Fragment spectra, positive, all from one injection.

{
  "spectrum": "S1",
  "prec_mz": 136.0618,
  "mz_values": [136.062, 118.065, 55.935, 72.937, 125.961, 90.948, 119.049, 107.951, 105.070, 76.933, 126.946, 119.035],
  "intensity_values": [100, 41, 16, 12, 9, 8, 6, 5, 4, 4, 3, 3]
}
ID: Best ion formula, uncertain: C5H6N5+. Elutes at 2.6 min.

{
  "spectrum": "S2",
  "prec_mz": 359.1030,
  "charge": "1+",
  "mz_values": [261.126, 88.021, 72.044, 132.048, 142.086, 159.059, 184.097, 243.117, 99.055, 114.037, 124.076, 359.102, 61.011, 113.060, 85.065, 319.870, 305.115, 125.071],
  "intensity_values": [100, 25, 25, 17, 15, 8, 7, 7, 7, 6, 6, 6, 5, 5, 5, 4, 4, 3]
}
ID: Likely Phosphopantetheine, CC(C)(COP(=O)(O)O)C(O)C(=O)NCCC(=O)NCCS (C11H23N2O7PS, [M+H]+). Likely class: Organic phosphoric acids and derivatives. Elutes at 2.6 min.
Possible structures for C11H23N2O7PS [M+H]+ (probability): Phosphopantetheine, CC(C)(COP(=O)(O)O)C(O)C(=O)NCCC(=O)NCCS, p=80%; something else, p=20%
Peak assignments: 359.102 C11H24N2O7PS+ precursor; 261.126 C11H21N2O3S+; 184.097 C9H14NO3+; 159.059 C6H11N2OS+; 142.086 C7H12NO2+; 132.048 C5H10NOS+; 124.076 C7H10NO+; 114.037 C5H8NS+; 113.060 C6H9O2+; 99.055 C4H7N2O+; 88.021 C3H6NS+; 85.065 C5H9O+; 72.044 C3H6NO+; 61.011 C2H5S+

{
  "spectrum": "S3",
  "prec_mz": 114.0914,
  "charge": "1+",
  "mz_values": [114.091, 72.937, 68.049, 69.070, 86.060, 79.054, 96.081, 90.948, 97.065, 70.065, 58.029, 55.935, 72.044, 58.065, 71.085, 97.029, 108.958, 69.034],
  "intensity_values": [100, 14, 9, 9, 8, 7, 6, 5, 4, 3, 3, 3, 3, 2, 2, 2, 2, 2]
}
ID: Ion C6H12NO+, likely [M+H]+ of C6H11NO; structure open. Elutes at 2.6 min.
Possible structures for C6H11NO [M+H]+ (probability): Caprolactam, OC1=NCCCCC1, p=42%; cyclopentanecarboxamide, NC(=O)C1CCCC1, p=3%; 2-hydroxyhexanenitrile, CCCCC(O)C#N, p=3%; something else, p=52%
Peak assignments: 114.091 C6H12NO+ precursor; 97.065 C6H9O+; 96.081 C6H10N+; 86.060 C4H8NO+; 79.054 C6H7+; 72.044 C3H6NO+; 71.085 C5H11+; 70.065 C4H8N+; 69.070 C5H9+; 69.034 C4H5O+; 68.049 C4H6N+; 58.065 C3H8N+; 58.029 C2H4NO+

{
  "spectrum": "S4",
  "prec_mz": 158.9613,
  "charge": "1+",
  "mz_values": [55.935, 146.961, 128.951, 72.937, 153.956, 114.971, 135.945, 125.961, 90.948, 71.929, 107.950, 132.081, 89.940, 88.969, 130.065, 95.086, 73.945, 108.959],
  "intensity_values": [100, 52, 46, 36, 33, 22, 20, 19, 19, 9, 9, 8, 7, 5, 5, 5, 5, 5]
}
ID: Reads as inorganic or metal-containing ion. Elutes at 2.6 min.

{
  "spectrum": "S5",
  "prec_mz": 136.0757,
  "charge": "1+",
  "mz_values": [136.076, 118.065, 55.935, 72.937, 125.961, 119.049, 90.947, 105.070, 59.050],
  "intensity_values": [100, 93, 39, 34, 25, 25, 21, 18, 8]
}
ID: Composition C8H10NO+; not identified further. Elutes at 2.6 min.

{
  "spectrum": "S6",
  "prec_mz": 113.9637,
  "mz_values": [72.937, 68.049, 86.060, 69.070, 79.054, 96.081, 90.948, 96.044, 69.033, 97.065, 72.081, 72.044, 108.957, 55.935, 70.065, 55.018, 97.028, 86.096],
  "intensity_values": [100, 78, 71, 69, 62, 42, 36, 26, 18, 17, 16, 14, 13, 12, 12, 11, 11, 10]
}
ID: Probably not a sample metabolite as such: iron adduct ion, FeC2H4NO+. Elutes at 2.6 min.

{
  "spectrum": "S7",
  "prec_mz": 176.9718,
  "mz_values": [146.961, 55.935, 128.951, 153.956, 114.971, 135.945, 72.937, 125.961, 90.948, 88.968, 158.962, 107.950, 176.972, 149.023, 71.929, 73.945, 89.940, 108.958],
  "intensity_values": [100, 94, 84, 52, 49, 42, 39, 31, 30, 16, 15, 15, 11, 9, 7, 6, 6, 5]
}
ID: Reads as inorganic or metal-containing ion. Elutes at 2.6 min.

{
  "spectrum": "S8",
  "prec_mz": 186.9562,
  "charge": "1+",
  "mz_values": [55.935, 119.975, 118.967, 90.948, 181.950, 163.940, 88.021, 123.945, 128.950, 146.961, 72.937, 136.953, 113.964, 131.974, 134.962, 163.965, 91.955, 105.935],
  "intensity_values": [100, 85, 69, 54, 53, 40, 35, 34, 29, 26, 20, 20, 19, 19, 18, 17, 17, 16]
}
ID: Reads as inorganic or metal-containing ion. Elutes at 2.6 min.

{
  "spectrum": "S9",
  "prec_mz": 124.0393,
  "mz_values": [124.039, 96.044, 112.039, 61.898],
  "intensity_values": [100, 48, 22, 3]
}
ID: Best ion formula, uncertain: C6H6NO2+. Elutes at 2.6 min.
Peak assignments: 124.039 C6H6NO2+ precursor; 96.044 C5H6NO+

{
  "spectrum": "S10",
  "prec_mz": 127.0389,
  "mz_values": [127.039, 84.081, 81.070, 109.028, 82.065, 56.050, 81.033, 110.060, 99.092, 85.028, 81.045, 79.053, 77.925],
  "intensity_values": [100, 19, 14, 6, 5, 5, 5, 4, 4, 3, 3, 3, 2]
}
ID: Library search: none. Formula: undetermined. Neutral losses: H2O to 109.028, C2H2O to 85.028, CH2O2 to 81.033. Fragments with one fitting formula: 109.028 C6H5O2+, 85.028 C4H5O2+, 81.045 C4H5N2+, 81.033 C5H5O+. Elutes at 2.7 min.

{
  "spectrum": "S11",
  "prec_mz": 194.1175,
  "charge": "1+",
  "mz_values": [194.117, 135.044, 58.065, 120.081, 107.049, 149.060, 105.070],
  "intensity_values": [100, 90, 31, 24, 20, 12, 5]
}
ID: [M]+ of C11H16NO2; best candidate, uncertain: (4-carboxyphenyl)methyl-trimethylazanium, C[N+](C)(C)Cc1ccc(C(=O)O)cc1. Elutes at 2.7 min.
Possible structures for C11H16NO2 [M]+ (probability): (4-carboxyphenyl)methyl-trimethylazanium, C[N+](C)(C)Cc1ccc(C(=O)O)cc1, p=56%; (3-carboxyphenyl)methyl-trimethylazanium, C[N+](C)(C)Cc1cccc(C(=O)O)c1, p=6%; something else, p=38%
Peak assignments: 194.117 C11H16NO2+ precursor; 149.060 C9H9O2+; 135.044 C8H7O2+; 120.081 C8H10N+; 107.049 C7H7O+; 105.070 C8H9+; 58.065 C3H8N+

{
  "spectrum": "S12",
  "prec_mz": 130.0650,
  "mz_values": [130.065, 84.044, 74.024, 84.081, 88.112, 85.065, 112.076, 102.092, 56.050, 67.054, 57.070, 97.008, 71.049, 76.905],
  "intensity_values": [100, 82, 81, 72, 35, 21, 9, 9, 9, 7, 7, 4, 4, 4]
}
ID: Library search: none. Formula: undetermined. Elutes at 2.7 min.

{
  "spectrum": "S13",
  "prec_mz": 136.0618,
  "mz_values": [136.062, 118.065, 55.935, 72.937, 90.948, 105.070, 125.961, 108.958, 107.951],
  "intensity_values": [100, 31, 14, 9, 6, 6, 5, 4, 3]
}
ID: Best ion formula, uncertain: C5H6N5+. Elutes at 2.7 min.

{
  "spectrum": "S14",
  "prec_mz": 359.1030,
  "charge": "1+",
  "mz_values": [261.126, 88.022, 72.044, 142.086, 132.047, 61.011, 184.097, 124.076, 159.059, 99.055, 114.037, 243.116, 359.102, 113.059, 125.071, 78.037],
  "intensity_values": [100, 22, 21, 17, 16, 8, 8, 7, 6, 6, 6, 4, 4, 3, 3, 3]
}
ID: Likely Phosphopantetheine, CC(C)(COP(=O)(O)O)C(O)C(=O)NCCC(=O)NCCS (C11H23N2O7PS, [M+H]+). Likely class: Organic phosphoric acids and derivatives. Elutes at 2.7 min.
Possible structures for C11H23N2O7PS [M+H]+ (probability): Phosphopantetheine, CC(C)(COP(=O)(O)O)C(O)C(=O)NCCC(=O)NCCS, p=80%; something else, p=20%
Peak assignments: 359.102 C11H24N2O7PS+ precursor; 261.126 C11H21N2O3S+; 184.097 C9H14NO3+; 159.059 C6H11N2OS+; 142.086 C7H12NO2+; 132.047 C5H10NOS+; 124.076 C7H10NO+; 114.037 C5H8NS+; 99.055 C4H7N2O+; 88.022 C3H6NS+; 72.044 C3H6NO+; 61.011 C2H5S+

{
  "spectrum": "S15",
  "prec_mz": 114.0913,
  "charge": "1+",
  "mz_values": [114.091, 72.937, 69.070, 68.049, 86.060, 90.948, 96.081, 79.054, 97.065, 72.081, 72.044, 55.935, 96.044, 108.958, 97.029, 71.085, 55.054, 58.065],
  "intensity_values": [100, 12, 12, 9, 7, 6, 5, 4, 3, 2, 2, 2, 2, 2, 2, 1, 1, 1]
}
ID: Ion C6H12NO+, likely [M+H]+ of C6H11NO; structure open. Elutes at 2.7 min.
Possible structures for C6H11NO [M+H]+ (probability): Caprolactam, OC1=NCCCCC1, p=43%; cyclopentanecarboxamide, NC(=O)C1CCCC1, p=3%; 2-hydroxyhexanenitrile, CCCCC(O)C#N, p=3%; something else, p=51%
Peak assignments: 114.091 C6H12NO+ precursor; 97.065 C6H9O+; 96.081 C6H10N+; 86.060 C4H8NO+; 79.054 C6H7+; 72.081 C4H10N+; 72.044 C3H6NO+; 71.085 C5H11+; 69.070 C5H9+; 68.049 C4H6N+; 58.065 C3H8N+; 55.054 C4H7+

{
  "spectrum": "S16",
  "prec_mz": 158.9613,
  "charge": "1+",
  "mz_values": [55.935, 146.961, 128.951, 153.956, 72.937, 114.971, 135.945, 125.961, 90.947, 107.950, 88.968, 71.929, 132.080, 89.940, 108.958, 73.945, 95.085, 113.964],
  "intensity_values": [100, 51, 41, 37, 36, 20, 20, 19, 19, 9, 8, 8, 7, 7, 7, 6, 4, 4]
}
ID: Reads as inorganic or metal-containing ion. Elutes at 2.7 min.

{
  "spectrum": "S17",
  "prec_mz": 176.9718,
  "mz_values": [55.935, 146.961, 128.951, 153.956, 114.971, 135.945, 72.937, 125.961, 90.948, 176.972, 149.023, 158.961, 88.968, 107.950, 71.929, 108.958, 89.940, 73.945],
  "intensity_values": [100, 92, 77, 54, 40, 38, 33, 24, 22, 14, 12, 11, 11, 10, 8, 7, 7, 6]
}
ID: Reads as inorganic or metal-containing ion. Elutes at 2.7 min.

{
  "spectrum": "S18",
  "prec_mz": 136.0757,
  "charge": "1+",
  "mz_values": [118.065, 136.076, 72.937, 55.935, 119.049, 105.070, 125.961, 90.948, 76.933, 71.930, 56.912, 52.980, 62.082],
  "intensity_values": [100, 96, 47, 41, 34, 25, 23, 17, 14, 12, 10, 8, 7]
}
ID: Composition C8H10NO+; not identified further. Elutes at 2.7 min.

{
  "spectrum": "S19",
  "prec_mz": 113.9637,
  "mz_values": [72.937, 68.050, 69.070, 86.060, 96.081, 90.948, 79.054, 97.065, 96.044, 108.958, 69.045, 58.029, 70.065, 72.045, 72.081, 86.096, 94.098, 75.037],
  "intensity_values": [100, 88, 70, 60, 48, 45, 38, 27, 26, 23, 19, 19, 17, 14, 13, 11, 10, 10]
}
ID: Probably not a sample metabolite as such: iron adduct ion, FeC2H4NO+. Elutes at 2.7 min.

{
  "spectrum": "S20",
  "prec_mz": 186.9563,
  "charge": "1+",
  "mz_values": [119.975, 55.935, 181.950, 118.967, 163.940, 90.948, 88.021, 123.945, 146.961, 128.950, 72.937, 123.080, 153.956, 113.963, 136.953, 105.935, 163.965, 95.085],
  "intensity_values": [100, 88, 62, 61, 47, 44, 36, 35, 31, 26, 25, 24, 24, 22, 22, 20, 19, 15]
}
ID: Reads as inorganic or metal-containing ion. Elutes at 2.7 min.

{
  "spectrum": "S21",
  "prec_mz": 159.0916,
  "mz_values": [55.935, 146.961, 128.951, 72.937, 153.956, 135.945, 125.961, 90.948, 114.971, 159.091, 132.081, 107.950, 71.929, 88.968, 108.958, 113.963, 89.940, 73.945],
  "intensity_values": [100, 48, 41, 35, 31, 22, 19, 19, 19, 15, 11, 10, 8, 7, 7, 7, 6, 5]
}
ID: Reads as inorganic or metal-containing ion. Elutes at 2.7 min.

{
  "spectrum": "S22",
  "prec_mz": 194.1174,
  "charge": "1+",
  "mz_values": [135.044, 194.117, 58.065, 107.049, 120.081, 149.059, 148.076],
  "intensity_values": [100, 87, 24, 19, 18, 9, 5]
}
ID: [M]+ of C11H16NO2; best candidate, uncertain: (4-carboxyphenyl)methyl-trimethylazanium, C[N+](C)(C)Cc1ccc(C(=O)O)cc1. Elutes at 2.7 min.
Possible structures for C11H16NO2 [M]+ (probability): (4-carboxyphenyl)methyl-trimethylazanium, C[N+](C)(C)Cc1ccc(C(=O)O)cc1, p=56%; (3-carboxyphenyl)methyl-trimethylazanium, C[N+](C)(C)Cc1cccc(C(=O)O)c1, p=6%; something else, p=38%
Peak assignments: 194.117 C11H16NO2+ precursor; 149.059 C9H9O2+; 148.076 C9H10NO+; 135.044 C8H7O2+; 120.081 C8H10N+; 107.049 C7H7O+; 58.065 C3H8N+

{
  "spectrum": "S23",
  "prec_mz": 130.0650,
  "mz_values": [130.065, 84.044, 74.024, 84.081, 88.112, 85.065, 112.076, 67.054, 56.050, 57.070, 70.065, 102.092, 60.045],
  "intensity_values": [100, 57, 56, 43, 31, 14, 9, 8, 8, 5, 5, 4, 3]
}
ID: Best ion formula, uncertain: C9H8N+. This spectrum alone may not be enough to confirm it. Some main peaks are unassigned, so the spectrum may be mixed. Elutes at 2.7 min.

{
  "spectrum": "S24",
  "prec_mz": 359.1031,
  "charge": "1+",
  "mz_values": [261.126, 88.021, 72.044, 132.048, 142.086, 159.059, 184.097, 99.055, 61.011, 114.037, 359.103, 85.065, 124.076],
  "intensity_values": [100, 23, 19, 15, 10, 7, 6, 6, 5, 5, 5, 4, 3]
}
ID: Likely Phosphopantetheine, CC(C)(COP(=O)(O)O)C(O)C(=O)NCCC(=O)NCCS (C11H23N2O7PS, [M+H]+). Elutes at 2.7 min.
Possible structures for C11H23N2O7PS [M+H]+ (probability): Phosphopantetheine, CC(C)(COP(=O)(O)O)C(O)C(=O)NCCC(=O)NCCS, p=80%; something else, p=20%
Peak assignments: 359.103 C11H24N2O7PS+ precursor; 261.126 C11H21N2O3S+; 184.097 C9H14NO3+; 159.059 C6H11N2OS+; 142.086 C7H12NO2+; 132.048 C5H10NOS+; 114.037 C5H8NS+; 99.055 C4H7N2O+; 88.021 C3H6NS+; 72.044 C3H6NO+; 61.011 C2H5S+

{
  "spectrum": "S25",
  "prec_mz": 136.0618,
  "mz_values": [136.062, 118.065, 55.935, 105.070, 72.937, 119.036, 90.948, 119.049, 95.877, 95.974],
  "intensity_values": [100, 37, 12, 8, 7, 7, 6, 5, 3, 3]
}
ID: Best ion formula, uncertain: C5H6N5+. Elutes at 2.8 min.

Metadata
Species: Mus musculus
Mass spectrometer: Q Exactive
Study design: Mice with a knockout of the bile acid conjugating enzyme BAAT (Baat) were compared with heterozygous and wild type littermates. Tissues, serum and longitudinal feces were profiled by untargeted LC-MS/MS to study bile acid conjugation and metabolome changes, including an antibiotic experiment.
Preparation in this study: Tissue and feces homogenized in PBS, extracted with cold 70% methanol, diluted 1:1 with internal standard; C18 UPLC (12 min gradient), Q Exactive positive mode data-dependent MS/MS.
Material: feces
Extract: 70% methanol
Genotype: wild type
Data set: BAAT knockout mouse metabolome
Keywords: Mouse, bile acid, BAAT
